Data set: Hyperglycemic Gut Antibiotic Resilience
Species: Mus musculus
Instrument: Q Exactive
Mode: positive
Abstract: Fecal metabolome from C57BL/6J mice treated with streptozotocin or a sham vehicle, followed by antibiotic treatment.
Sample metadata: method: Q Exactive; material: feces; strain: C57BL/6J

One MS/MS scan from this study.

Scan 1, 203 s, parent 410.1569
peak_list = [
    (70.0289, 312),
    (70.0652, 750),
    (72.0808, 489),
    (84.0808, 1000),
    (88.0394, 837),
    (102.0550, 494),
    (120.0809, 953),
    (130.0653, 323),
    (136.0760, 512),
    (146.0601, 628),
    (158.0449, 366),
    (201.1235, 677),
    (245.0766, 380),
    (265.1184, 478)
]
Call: Tentatively Asp-Phe-Glu, NC(CC(=O)O)C(=O)NC(Cc1ccccc1)C(=O)NC(CCC(=O)O)C(=O)O or a related isomer (C18H23N3O8, [M+H]+). (p = 0.52).
Annotated peaks: m/z 265.1184 C13H17N2O4+; m/z 245.0766 C9H13N2O6+; m/z 201.1235 C9H17N2O3+; m/z 158.0449 C6H8NO4+; m/z 146.0601 C9H8NO+; m/z 136.0760 C8H10NO+; m/z 130.0653 C9H8N+; m/z 120.0809 C8H10N+; m/z 102.0550 C4H8NO2+; m/z 88.0394 C3H6NO2+; m/z 84.0808 C5H10N+; m/z 72.0808 C4H10N+; m/z 70.0652 C4H8N+; m/z 70.0289 C3H4NO+
